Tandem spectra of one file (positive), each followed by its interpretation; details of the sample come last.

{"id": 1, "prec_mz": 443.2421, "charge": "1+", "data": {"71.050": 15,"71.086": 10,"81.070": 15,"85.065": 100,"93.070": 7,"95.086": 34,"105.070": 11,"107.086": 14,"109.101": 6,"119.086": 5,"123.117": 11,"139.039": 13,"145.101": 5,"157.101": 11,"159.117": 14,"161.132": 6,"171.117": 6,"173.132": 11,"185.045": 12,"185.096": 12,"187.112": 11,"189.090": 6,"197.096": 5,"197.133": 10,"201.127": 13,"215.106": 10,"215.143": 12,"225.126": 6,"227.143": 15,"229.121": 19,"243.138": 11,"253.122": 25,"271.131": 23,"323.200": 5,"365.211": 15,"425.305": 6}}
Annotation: Tentative formulas, best first: C26H35O6+ 0.53. Under C26H35O6+: peaks explained: 365.211 C24H29O3+, 323.200 C22H27O2+, 253.122 C17H17O2+, 243.138 C16H19O2+, 229.121 C15H17O2+, 227.143 C16H19O+, 225.126 C16H17O+, 215.143 C15H19O+, 215.106 C14H15O2+, 201.127 C14H17O+, 197.133 C15H17+, 197.096 C14H13O+, 189.090 C12H13O2+, 187.112 C13H15O+, 185.096 C13H13O+, 185.045 C8H9O5+, 173.132 C13H17+, 171.117 C13H15+, 161.132 C12H17+, 159.117 C12H15+, 157.101 C12H13+, 145.101 C11H13+, 139.039 C7H7O3+, 123.117 C9H15+, 119.086 C9H11+, 109.101 C8H13+, 107.086 C8H11+, 105.070 C8H9+, 95.086 C7H11+, 93.070 C7H9+, 85.065 C5H9O+, 81.070 C6H9+, 71.086 C5H11+, 71.050 C4H7O+. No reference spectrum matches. RT = 561 s

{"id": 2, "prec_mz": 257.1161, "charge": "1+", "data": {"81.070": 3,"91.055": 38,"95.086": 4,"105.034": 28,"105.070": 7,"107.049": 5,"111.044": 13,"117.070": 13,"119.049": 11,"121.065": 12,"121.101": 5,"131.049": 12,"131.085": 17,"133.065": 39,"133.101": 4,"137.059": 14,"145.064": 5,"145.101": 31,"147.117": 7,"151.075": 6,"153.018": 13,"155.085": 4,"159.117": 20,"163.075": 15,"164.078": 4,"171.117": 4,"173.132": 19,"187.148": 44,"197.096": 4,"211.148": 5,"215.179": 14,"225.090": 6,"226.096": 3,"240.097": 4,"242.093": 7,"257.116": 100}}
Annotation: The ion is C16H17O3+. RT = 563 s.
Structure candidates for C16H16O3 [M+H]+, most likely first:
obtusafuran, COc1cc2c(cc1O)C(C)C(c1ccccc1)O2 15%
4'-Hydroxy-7-methoxyflavan, COc1ccc2c(c1)OC(c1ccc(O)cc1)CC2 12%
COc1cc(C2Oc3ccccc3C2C)ccc1O 5%
other 68%
Peak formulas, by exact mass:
257.116 C16H17O3+ precursor
242.093 C15H14O3+•
225.090 C15H13O2+ (CH4O lost)
197.096 C14H13O+ (C2H4O2 lost)
173.132 C13H17+ (C3O3 lost)
171.117 C13H15+ (C3H2O3 lost)
163.075 C10H11O2+ (C6H6O lost)
159.117 C12H15+ (C4H2O3 lost)
155.085 C12H11+
151.075 C9H11O2+
145.101 C11H13+
145.064 C10H9O+
137.059 C8H9O2+
133.101 C10H13+
133.065 C9H9O+
131.085 C10H11+
131.049 C9H7O+
121.101 C9H13+
121.065 C8H9O+
119.049 C8H7O+
117.070 C9H9+
111.044 C6H7O2+
107.049 C7H7O+
105.070 C8H9+
105.034 C7H5O+
95.086 C7H11+
91.055 C7H7+
81.070 C6H9+

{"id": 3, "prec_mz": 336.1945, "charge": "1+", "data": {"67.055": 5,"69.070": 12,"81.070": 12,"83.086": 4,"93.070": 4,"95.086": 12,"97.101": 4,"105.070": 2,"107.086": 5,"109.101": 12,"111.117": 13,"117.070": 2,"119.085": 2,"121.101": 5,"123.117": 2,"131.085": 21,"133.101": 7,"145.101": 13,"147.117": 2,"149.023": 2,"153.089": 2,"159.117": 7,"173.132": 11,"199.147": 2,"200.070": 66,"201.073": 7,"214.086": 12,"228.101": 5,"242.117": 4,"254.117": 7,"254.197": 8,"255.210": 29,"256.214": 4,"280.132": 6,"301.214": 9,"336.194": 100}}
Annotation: Best ion formula, uncertain: C22H26NO2+. RT = 567 s.
Structure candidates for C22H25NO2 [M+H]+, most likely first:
CC=CC1Oc2c(-c3ccccc3)c[nH]c(=O)c2C2C(C)CCCC12 15%
other 85%
Peak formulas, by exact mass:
336.194 C22H26NO2+ precursor
280.132 C18H18NO2+ (C4H8 lost)
254.117 C16H16NO2+ (C6H10 lost)
242.117 C15H16NO2+ (C7H10 lost)
228.101 C14H14NO2+
214.086 C13H12NO2+
200.070 C12H10NO2+
173.132 C13H17+
159.117 C12H15+
145.101 C11H13+
133.101 C10H13+
131.085 C10H11+
121.101 C9H13+
111.117 C8H15+
109.101 C8H13+
107.086 C8H11+
97.101 C7H13+
95.086 C7H11+
93.070 C7H9+
83.086 C6H11+
81.070 C6H9+
69.070 C5H9+
67.055 C5H7+

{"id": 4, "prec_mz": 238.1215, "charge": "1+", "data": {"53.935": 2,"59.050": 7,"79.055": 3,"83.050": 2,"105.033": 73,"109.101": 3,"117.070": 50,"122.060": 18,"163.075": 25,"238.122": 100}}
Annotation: Likely formula C16H15NO ([M+H]+, ion C16H16NO+). RT = 571 s.
Structure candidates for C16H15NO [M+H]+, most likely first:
N-(2,3-dihydro-1H-inden-2-yl)benzamide, O=C(NC1Cc2ccccc2C1)c1ccccc1 11%
other 89%
Peak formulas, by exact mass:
238.122 C16H16NO+ precursor
122.060 C7H8NO+
117.070 C9H9+
105.033 C7H5O+
59.050 C3H7O+

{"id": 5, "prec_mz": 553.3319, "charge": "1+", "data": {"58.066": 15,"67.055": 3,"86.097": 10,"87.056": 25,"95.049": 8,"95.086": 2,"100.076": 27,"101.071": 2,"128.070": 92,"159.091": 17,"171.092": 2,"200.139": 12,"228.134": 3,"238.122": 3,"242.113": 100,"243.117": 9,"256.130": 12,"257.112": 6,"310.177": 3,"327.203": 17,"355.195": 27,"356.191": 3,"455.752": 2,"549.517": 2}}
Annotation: Best ion formula, uncertain: C26H45N6O7+. RT = 574 s.
Peak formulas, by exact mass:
327.203 C15H27N4O4+
257.112 C11H17N2O5+
256.130 C11H18N3O4+
242.113 C10H16N3O4+
200.139 C9H18N3O2+
159.091 C10H11N2+
128.070 C6H10NO2+
100.076 C5H10NO+
95.049 C6H7O+
87.056 C3H7N2O+
86.097 C5H12N+
58.066 C3H8N+

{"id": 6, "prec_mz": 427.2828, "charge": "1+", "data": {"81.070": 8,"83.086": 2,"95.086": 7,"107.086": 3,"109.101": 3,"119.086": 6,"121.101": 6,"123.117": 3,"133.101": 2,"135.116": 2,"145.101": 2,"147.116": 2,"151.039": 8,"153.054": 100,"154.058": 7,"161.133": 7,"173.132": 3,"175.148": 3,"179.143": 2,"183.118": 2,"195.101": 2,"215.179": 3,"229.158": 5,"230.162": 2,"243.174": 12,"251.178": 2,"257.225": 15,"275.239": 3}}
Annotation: Likely formula C27H38O4 ([M+H]+, ion C27H39O4+). RT = 574 s.
Structure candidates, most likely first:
Subglutinol A, C=C1CCC2C3(C)CC(C=C(C)C)OC3CCC2(C)C1Cc1c(O)c(C)c(C)oc1=O as [M+H]+ 31%
13-epi-higginsianin C, C=C1CCC2C3(C)CCC(C(C)(C)O)OC3CCC2(C)C1Cc1c(O)c(C)c(C)oc1=O as [M+H-H2O]+ 6%
other 63%
Peak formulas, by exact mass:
257.225 C19H29+
243.174 C17H23O+
229.158 C16H21O+
161.133 C12H17+
153.054 C8H9O3+
151.039 C8H7O3+
121.101 C9H13+
119.086 C9H11+
95.086 C7H11+
81.070 C6H9+

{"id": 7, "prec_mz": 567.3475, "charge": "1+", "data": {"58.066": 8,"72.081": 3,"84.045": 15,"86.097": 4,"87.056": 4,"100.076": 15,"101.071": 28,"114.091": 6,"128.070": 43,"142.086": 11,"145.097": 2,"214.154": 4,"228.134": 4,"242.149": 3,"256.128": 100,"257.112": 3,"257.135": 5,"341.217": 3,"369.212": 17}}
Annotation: Small ions: 128.070 C6H10NO2+, 114.091 C6H12NO+, 101.071 C4H9N2O+, 100.076 C5H10NO+, 84.045 C4H6NO+, 58.066 C3H8N+. Commonly read as 84.045 (glutamate or glutamine fragment), though other structures fit. Tentative formulas, best first: C27H47N6O7+ 0.13. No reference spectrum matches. RT = 574 s

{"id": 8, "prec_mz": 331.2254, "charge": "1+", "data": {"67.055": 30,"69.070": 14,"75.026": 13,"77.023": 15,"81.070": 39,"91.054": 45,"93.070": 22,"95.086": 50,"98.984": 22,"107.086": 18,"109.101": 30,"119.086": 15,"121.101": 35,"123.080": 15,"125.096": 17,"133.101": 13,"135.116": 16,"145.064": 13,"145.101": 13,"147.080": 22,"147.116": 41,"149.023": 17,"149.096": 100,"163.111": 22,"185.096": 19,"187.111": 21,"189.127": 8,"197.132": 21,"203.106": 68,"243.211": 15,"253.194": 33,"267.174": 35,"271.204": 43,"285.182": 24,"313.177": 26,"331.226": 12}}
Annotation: Likely formula C21H30O3 ([M+H]+, ion C21H31O3+). Class: Prenol lipids. RT = 575 s.
Peak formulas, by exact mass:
331.226 C21H31O3+ precursor
267.174 C19H23O+ (C2H8O2 lost)
253.194 C19H25+ (C2H6O3 lost)
243.211 C18H27+ (C3H4O3 lost)
203.106 C13H15O2+
197.132 C15H17+
189.127 C13H17O+
187.111 C13H15O+
185.096 C13H13O+
163.111 C11H15O+
149.096 C10H13O+
149.023 C8H5O3+
147.116 C11H15+
147.080 C10H11O+
145.101 C11H13+
145.064 C10H9O+
135.116 C10H15+
133.101 C10H13+
125.096 C8H13O+
123.080 C8H11O+
121.101 C9H13+
119.086 C9H11+
109.101 C8H13+
107.086 C8H11+
95.086 C7H11+
93.070 C7H9+
91.054 C7H7+
81.070 C6H9+
77.023 C2H5O3+
69.070 C5H9+
67.055 C5H7+

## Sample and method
Organisms in the study include: Bacteria, Fungi
Instrument: Q Exactive Plus
Setting: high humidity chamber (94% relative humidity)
Material: building material coupon swab
Dataset: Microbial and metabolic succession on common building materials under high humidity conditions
